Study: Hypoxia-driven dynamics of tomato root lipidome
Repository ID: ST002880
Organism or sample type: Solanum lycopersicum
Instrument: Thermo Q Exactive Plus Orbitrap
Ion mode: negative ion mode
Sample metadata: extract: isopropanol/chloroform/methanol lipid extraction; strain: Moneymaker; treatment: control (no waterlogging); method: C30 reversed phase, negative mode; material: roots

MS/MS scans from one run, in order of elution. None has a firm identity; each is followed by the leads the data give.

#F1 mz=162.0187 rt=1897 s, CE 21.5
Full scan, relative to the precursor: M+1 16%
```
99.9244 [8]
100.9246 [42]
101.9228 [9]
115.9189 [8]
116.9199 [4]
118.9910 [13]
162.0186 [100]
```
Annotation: Likely inorganic or metal-containing ion.

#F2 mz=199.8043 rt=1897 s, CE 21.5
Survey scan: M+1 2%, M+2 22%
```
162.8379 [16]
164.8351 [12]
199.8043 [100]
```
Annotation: Likely inorganic or metal-containing ion. A better scan would help confirm this.

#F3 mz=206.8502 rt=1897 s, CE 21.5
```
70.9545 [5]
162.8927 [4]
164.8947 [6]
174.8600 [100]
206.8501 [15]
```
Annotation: Likely inorganic or metal-containing ion.

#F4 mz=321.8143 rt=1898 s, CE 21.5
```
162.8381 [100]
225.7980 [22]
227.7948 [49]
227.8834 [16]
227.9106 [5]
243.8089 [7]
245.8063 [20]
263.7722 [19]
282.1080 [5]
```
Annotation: Likely inorganic or metal-containing ion.

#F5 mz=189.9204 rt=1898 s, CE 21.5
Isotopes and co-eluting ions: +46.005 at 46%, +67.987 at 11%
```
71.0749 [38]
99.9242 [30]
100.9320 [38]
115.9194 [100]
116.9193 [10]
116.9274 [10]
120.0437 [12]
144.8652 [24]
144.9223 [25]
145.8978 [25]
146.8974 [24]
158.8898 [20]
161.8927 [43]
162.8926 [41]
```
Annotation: Likely inorganic or metal-containing ion.

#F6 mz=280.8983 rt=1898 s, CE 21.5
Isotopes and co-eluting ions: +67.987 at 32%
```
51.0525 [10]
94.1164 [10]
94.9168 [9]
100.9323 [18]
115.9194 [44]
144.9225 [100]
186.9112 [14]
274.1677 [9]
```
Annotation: Likely inorganic or metal-containing ion.

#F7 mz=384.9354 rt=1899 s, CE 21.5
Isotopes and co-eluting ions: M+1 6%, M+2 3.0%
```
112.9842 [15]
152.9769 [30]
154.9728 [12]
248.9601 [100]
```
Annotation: Likely inorganic or metal-containing ion.

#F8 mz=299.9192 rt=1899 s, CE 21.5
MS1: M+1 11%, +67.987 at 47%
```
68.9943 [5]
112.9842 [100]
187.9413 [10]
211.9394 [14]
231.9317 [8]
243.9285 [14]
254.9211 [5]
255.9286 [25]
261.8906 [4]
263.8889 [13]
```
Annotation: Likely inorganic or metal-containing ion.

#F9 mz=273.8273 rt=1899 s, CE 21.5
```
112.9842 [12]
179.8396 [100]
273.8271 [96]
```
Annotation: Likely inorganic or metal-containing ion. A better scan would help confirm this.

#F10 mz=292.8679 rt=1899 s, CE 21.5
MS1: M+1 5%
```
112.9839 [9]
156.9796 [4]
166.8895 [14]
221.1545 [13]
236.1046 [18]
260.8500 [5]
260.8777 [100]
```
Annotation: Likely inorganic or metal-containing ion.

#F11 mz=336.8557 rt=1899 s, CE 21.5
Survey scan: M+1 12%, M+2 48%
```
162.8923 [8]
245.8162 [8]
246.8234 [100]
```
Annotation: Likely inorganic or metal-containing ion.

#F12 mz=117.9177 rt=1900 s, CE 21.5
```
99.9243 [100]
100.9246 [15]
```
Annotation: Likely inorganic or metal-containing ion. A better scan would help confirm this. The spectrum may be mixed.

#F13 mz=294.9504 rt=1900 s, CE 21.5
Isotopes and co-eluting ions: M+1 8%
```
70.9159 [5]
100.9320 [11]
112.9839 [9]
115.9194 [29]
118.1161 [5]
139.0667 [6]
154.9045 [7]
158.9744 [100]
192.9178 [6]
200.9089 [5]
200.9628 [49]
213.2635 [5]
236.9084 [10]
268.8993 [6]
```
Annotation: Likely inorganic or metal-containing ion.

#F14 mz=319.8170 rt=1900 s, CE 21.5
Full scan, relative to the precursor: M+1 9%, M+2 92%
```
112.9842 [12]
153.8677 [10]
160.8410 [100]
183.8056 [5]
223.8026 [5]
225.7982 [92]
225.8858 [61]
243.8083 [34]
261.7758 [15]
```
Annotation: Likely inorganic or metal-containing ion.

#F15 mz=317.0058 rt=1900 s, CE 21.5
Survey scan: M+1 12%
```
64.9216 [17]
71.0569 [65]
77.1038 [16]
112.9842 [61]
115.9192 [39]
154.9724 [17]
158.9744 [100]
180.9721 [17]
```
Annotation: Likely inorganic or metal-containing ion.
